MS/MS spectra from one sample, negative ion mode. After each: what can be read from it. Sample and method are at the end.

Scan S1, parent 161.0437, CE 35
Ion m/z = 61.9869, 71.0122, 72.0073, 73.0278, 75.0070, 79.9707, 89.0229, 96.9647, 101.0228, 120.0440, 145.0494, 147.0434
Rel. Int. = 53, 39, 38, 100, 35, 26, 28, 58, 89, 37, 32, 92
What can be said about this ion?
Ion formula probably C6H9O5-. This scan alone may not settle the call. Some main peaks are unassigned, so the spectrum may be mixed. Eluted at 301 s.

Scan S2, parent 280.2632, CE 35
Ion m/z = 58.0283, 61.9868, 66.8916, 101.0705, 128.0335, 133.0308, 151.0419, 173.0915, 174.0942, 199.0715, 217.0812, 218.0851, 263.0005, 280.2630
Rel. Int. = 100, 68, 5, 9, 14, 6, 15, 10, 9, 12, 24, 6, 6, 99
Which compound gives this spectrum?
Ion formula probably C18H34NO-. This scan alone may not settle the call. Some main peaks are unassigned, so the spectrum may be mixed. Eluted at 299 s.

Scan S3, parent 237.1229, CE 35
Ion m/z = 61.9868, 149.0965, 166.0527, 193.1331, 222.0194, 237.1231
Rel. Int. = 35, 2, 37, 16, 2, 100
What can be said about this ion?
Ion formula probably C12H17N2O3-. This scan alone may not settle the call. Eluted at 302 s.

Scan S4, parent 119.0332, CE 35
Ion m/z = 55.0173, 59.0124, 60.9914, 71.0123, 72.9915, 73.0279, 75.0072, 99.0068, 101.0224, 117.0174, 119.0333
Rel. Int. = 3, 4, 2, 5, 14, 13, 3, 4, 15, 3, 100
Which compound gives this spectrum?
Mass differences fit H2O to 101.0224, CH2O2 to 73.0279, C2H6O to 72.9915, C2H4O2 to 59.0124. Eluted at 317 s.

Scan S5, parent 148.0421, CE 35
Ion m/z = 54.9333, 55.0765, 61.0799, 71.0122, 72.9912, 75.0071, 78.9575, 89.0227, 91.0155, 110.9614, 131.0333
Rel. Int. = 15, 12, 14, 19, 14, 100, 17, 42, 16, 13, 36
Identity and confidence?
Composition C5H10NO2S-; not identified further. This scan alone may not settle the call. Some main peaks are unassigned, so the spectrum may be mixed. Eluted at 304 s.

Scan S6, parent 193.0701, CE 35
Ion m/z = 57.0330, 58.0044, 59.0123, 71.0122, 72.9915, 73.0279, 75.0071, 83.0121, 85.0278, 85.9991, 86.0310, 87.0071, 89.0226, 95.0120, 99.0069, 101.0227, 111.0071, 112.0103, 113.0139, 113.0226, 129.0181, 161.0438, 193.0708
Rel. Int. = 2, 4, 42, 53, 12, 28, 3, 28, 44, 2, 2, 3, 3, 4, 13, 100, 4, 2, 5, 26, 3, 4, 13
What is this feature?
Ion formula probably C7H13O6-. This spectrum alone may not be enough to confirm it. Some main peaks are unassigned, so the spectrum may be mixed. Eluted at 292 s.

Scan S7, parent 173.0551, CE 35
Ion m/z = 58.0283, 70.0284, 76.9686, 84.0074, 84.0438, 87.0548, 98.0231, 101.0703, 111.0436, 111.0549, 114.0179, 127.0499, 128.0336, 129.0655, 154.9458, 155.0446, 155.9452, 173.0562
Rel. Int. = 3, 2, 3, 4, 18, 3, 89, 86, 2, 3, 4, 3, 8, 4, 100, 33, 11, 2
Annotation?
Mass differences fit H2O to 155.0446, C2H5NO2 to 98.0231. Eluted at 276 s.

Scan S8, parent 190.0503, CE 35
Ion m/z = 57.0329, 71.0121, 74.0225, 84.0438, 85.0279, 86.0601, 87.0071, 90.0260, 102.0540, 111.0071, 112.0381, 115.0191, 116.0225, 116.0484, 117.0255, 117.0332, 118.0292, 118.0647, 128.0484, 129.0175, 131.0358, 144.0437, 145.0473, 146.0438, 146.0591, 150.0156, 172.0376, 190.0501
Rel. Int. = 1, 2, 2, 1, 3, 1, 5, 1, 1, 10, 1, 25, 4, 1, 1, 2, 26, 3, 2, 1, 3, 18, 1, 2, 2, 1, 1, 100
ion = -, -, -, -, -, -, -, -, -, -, -, -, -, -, -, -, C7H4NO-, -, -, -, -, -, -, -, -, -, -, precursor
Identity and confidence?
Ion formula probably C10H8NO3-. Eluted at 276 s.

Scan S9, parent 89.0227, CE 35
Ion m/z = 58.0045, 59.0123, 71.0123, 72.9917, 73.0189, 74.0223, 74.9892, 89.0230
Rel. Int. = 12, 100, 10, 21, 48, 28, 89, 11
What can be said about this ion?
Mass differences fit H2O to 71.0123, CH2O to 59.0123. Eluted at 280 s.

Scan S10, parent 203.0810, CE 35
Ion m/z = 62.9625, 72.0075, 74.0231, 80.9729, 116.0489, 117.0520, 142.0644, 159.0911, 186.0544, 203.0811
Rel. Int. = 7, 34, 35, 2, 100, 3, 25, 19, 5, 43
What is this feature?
Ion formula probably C11H11N2O2-. This spectrum alone may not be enough to confirm it. Some main peaks are unassigned, so the spectrum may be mixed. Eluted at 323 s.

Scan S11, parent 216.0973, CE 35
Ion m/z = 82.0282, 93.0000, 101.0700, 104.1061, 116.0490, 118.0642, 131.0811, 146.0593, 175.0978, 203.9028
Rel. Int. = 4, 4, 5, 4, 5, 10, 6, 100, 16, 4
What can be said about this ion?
Tentative formulas, best first: C8H14N3O4-, score 0.30. Eluted at 305 s.

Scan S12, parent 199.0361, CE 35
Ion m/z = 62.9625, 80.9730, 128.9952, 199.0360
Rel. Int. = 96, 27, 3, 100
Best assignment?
Ion formula probably C5H12O6P-. Some main peaks are unassigned, so the spectrum may be mixed. Eluted at 308 s.

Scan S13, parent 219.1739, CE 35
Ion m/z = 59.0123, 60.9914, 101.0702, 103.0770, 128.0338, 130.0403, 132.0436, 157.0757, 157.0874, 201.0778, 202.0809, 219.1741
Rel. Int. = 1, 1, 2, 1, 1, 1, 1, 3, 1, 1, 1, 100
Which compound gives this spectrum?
Ion formula probably C15H23O-. This scan alone may not settle the call. Eluted at 283 s.

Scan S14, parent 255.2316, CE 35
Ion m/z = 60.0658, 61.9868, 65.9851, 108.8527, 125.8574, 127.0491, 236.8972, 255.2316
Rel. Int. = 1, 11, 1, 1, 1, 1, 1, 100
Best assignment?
Ion formula probably C16H31O2-. Eluted at 298 s.

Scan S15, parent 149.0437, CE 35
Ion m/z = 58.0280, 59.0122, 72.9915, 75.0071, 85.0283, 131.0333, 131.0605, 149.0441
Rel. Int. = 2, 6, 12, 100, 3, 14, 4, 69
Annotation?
Ion formula probably C5H9O5-. This scan alone may not settle the call. Some main peaks are unassigned, so the spectrum may be mixed. Eluted at 279 s.

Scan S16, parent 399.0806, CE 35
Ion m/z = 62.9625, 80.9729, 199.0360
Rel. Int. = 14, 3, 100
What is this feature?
The ion at 199.0360 would be the monomer if this is a proton-bound dimer. Tentative formulas, best first: C12H20N2O11P-, score 0.14; C11H19N4O10S-, score 0.08. Eluted at 314 s.

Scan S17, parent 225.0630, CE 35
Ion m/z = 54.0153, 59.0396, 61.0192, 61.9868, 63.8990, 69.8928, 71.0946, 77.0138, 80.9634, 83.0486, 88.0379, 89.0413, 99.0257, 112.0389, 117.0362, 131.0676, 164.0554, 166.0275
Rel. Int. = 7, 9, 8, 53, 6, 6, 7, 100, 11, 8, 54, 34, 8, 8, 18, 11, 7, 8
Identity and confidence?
Composition C11H10N2NaO2-; not identified further. Another ion of the same compound would help confirm this. The spectrum may be mixed. Eluted at 311 s.

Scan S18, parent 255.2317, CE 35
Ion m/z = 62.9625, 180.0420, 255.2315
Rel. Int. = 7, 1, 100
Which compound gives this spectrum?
Ion formula probably C16H31O2-. This scan alone may not settle the call. Eluted at 323 s.

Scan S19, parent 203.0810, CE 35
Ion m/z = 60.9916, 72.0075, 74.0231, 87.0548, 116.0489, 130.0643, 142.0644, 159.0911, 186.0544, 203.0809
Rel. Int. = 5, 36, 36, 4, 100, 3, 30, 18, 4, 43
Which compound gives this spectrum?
Ion formula probably C11H11N2O2-. This spectrum alone may not be enough to confirm it. Some main peaks are unassigned, so the spectrum may be mixed. Eluted at 295 s.

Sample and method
Source: Mus musculus
MS platform: Thermo Q Exactive Orbitrap
Study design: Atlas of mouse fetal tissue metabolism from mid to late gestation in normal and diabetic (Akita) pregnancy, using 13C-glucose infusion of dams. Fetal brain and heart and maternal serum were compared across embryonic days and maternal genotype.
Run details: material: maternal serum; genotype: wild type dam; health: normal pregnancy (euglycemic); treatment: 13C-glucose infusion of dam for 3 hours; time: embryonic day 18
Data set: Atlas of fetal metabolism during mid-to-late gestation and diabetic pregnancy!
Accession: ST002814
